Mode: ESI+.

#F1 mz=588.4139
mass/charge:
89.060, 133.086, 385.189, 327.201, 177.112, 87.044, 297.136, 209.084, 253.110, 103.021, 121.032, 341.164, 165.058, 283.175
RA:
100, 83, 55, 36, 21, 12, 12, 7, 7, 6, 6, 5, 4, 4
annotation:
C4H9O2+, C6H13O3+, -, C14H31O8+, C8H17O4+, C4H7O2+, C12H25O6S+, C8H17O4S+, C10H21O5S+, C4H7OS+, C4H9O2S+, -, C6H13O3S+, C12H27O7+
ID: Best ion formula, uncertain: C28H62NO9S+. Estimated probability 0.64. Elutes at 9.4 min.

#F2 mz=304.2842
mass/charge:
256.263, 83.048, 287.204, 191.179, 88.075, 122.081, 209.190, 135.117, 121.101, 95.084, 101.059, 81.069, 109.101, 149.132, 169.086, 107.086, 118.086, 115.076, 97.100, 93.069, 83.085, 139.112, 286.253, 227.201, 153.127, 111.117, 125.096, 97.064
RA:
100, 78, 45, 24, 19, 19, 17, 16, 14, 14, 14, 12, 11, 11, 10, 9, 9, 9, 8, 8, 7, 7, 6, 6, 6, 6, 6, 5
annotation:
C16H34NO+ (CH4O2 lost), -, -, C14H23+, -, C4H12NO3+, C14H25O+ (C3H13NO2 lost), C10H15+, C9H13+, -, -, C6H9+, C8H13+, C11H17+, -, C8H11+, C5H12NO2+, C6H11O2+, -, -, C6H11+, C9H15O+, -, C14H27O2+ (C3H11NO lost), C10H17O+, C8H15+, C8H13O+, -
ID: Best ion formula, uncertain: C17H38NO3+. This scan alone may not settle the call. Estimated probability 0.87. Elutes at 9.4 min.

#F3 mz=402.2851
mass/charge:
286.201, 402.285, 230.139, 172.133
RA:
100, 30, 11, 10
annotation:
C15H28NO4+, precursor, C11H20NO4+, C9H18NO2+
ID: Best ion formula, uncertain: C21H40NO6+. Estimated probability 0.79. Elutes at 9.5 min.

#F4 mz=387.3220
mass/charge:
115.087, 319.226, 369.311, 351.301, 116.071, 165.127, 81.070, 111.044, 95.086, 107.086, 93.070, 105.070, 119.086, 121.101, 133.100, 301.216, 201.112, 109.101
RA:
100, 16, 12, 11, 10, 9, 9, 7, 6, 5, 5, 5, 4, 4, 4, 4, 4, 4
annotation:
C5H11N2O+, -, C21H41N2O3+ (H2O lost), C21H39N2O2+ (2 H2O lost), C5H10NO2+, C11H17O+, C6H9+, C6H7O2+, C7H11+, C8H11+, C7H9+, C8H9+, C9H11+, C9H13+, C10H13+, -, C10H17O4+, C8H13+
ID: Tentatively 3-hydroxyhexadecanoyl ornithine, CCCCCCCCCCCCCC(O)CC(=O)NC(CCCN)C(=O)O or a related isomer (C21H42N2O4, [M+H]+). Class: Carboxylic acids and derivatives. Estimated probability 0.57. Elutes at 9.5 min.

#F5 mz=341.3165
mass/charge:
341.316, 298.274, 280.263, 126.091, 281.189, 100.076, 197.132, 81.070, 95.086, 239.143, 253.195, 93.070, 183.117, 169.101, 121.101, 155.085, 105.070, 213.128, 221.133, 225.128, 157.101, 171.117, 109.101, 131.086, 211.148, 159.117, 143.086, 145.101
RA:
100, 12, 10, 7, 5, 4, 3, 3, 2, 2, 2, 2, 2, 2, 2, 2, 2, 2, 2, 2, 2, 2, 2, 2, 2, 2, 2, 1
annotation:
precursor, C18H36NO2+ (C2H5N lost), C18H34NO+ (C2H7NO lost), C7H12NO+, -, C5H10NO+, -, C6H9+, C7H11+, -, -, C7H9+, -, -, C9H13+, -, C8H9+, -, -, -, C12H13+, C13H15+, C8H13+, C10H11+, -, C12H15+, C11H11+, C11H13+
ID: Best ion formula, uncertain: C20H41N2O2+. This spectrum alone may not be enough to confirm it. Estimated probability 0.56. Elutes at 9.5 min.

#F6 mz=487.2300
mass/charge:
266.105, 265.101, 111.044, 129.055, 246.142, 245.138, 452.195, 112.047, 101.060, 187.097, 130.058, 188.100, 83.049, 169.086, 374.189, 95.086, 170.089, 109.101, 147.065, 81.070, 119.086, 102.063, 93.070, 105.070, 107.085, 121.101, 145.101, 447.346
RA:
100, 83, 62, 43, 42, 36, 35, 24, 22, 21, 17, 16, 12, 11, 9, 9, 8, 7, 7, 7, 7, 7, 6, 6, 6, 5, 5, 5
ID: Small ions: 169.086 C9H13O3+, 147.065 C6H11O4+, 145.101 C11H13+, 129.055 C6H9O3+, 121.101 C9H13+, 119.086 C9H11+, 111.044 C6H7O2+, 109.101 C8H13+, 107.085 C8H11+, 105.070 C8H9+, 101.060 C5H9O2+, 95.086 C7H11+, 93.070 C7H9+, 83.049 C5H7O+, 81.070 C6H9+. Formula: undetermined. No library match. Elutes at 9.5 min.

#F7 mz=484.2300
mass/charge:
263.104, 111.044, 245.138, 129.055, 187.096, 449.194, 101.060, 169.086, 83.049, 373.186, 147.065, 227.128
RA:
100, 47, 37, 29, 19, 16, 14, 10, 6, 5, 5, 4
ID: Mass differences fit H2O + NH3 to 449.194. Small ions: 147.065 C6H11O4+, 129.055 C6H9O3+, 111.044 C6H7O2+, 101.060 C5H9O2+, 83.049 C5H7O+. Candidate ion formulas, none certain: C20H39NO10P+ 0.36; C25H35NNaO7+ 0.09. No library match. Elutes at 9.5 min.

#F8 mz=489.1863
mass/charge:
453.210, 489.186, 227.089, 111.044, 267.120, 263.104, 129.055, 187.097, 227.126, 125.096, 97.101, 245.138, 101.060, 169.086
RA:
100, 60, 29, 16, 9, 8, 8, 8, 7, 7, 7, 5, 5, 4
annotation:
C21H34NaO9+ (HCl lost), precursor, C9H16NaO5+, C6H7O2+, C12H20NaO5+, -, C6H9O3+, C9H15O4+, C10H20NaO4+, C8H13O+, C7H13+, C12H21O5+, C5H9O2+, C9H13O3+
ID: C21H35ClNaO9+; most likely C21H35ClO9 as [M+Na]+. No structure assigned. Estimated probability 0.75. Elutes at 9.5 min.

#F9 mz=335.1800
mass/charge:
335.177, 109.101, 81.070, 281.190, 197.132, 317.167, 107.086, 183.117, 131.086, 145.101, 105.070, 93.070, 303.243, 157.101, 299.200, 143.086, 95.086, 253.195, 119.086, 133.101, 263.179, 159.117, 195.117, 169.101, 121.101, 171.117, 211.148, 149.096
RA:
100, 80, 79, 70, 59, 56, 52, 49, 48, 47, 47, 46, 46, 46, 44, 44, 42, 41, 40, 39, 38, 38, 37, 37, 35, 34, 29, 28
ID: Small ions: 171.117 C13H15+, 169.101 C13H13+, 159.117 C12H15+, 157.101 C12H13+, 149.096 C10H13O+, 145.101 C11H13+, 143.086 C11H11+, 133.101 C10H13+, 131.086 C10H11+, 121.101 C9H13+, 119.086 C9H11+, 109.101 C8H13+, 107.086 C8H11+, 105.070 C8H9+, 95.086 C7H11+, 93.070 C7H9+, 81.070 C6H9+. Formula: undetermined. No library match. Elutes at 9.6 min.

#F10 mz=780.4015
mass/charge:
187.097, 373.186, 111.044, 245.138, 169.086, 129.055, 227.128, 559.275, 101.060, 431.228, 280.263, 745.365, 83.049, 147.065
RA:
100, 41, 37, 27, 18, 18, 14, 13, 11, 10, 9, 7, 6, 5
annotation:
C9H15O4+, C18H29O8+, C6H7O2+, C12H21O5+, C9H13O3+, C6H9O3+, C12H19O4+, C27H43O12+, C5H9O2+, C21H35O9+, C18H34NO+, C36H57O16+ (H2O + NH3 lost), C5H7O+, C6H11O4+
ID: C36H62NO17+; most likely C36H58O17 as [M+NH4]+. No structure assigned. Estimated probability 0.75. Elutes at 9.6 min.

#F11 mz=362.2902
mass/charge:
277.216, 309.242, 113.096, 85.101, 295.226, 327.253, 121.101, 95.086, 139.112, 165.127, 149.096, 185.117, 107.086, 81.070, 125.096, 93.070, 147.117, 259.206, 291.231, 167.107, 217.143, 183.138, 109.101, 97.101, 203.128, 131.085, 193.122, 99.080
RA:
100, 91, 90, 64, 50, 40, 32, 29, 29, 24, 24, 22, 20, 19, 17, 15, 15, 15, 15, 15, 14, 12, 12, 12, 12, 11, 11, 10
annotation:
C18H29O2+ (CH11NO3 lost), C19H33O3+ (2 H2O + NH3 lost), C7H13O+, C6H13+, C18H31O3+ (CH9NO2 lost), C19H35O4+ (H2O + NH3 lost), C9H13+, C7H11+, C9H15O+, C11H17O+, C10H13O+, C10H17O3+, C8H11+, C6H9+, C8H13O+, C7H9+, C11H15+, C18H27O+, C19H31O2+ (H9NO3 lost), C10H15O2+, C11H21O4+, C11H19O2+, C8H13+, C7H13+, C10H19O4+, C10H11+, C12H17O2+, C6H11O+
ID: Tentatively the lipid FA 18:1;O3 methyl ester (C19H36O5, [M+NH4]+). Estimated probability 0.56. Elutes at 9.7 min.

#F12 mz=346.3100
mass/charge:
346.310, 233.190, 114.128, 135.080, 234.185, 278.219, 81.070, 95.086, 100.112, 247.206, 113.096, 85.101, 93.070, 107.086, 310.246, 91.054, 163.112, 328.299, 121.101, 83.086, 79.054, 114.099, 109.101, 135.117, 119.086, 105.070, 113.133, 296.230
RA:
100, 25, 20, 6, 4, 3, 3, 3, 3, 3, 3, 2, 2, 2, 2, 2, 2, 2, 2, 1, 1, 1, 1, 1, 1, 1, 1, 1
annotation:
precursor, C16H25O+, C7H16N+, C9H11O+, C15H24NO+, -, C6H9+, C7H11+, C6H14N+, C17H27O+ (C6H13N lost), C7H13O+, C6H13+, C7H9+, C8H11+, -, C7H7+, C11H15O+, C23H38N+ (H2O lost), C9H13+, C6H11+, C6H7+, -, C8H13+, C10H15+, C9H11+, C8H9+, C8H17+, -
ID: Composition C23H40NO+; not identified further. This scan alone may not settle the call. Estimated probability 0.95. Elutes at 9.7 min.

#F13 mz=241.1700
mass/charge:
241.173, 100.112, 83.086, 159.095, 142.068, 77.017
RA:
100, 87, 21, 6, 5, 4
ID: Candidate ion formulas, none certain: C16H21N2+ 0.67. If right, neutral C16H20N2, [M+H]+. Under C16H21N2+: assigned ions: 100.112 C6H14N+, 83.086 C6H11+. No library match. Elutes at 9.7 min.

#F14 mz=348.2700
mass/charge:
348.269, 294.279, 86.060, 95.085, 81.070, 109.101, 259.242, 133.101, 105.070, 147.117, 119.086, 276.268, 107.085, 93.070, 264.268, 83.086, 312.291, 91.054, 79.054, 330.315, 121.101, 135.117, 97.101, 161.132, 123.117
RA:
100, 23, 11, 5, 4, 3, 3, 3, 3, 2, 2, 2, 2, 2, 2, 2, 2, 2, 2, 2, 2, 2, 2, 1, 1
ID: Small ions: 161.132 C12H17+, 147.117 C11H15+, 135.117 C10H15+, 133.101 C10H13+, 123.117 C9H15+, 121.101 C9H13+, 119.086 C9H11+, 109.101 C8H13+, 107.085 C8H11+, 105.070 C8H9+, 97.101 C7H13+, 95.085 C7H11+, 93.070 C7H9+, 91.054 C7H7+, 86.060 C4H8NO+, 83.086 C6H11+, 81.070 C6H9+, 79.054 C6H7+. Formula: undetermined. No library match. Elutes at 9.8 min.

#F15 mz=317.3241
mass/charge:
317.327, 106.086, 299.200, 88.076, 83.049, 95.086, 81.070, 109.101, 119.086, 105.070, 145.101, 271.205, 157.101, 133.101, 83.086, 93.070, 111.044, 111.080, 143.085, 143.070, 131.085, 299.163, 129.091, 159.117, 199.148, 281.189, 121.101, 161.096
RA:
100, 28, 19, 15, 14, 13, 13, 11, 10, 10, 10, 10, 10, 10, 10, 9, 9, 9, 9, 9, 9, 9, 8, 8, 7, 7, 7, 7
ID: Small ions: 111.080 C7H11O+, 111.044 C6H7O2+, 109.101 C8H13+, 106.086 C4H12NO2+, 105.070 C8H9+, 95.086 C7H11+, 93.070 C7H9+, 88.076 C4H10NO+, 83.086 C6H11+, 83.049 C5H7O+, 81.070 C6H9+. Formula: undetermined. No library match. Elutes at 9.9 min.

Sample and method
Source given for the study: environmental samples
Instrument: Q Exactive
Study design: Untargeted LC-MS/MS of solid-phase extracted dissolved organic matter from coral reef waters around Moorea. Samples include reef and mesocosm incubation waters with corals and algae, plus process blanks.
Setting: coral reef, Moorea
Material: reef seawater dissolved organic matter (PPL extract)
Extract: solid-phase extraction (PPL)
Dataset: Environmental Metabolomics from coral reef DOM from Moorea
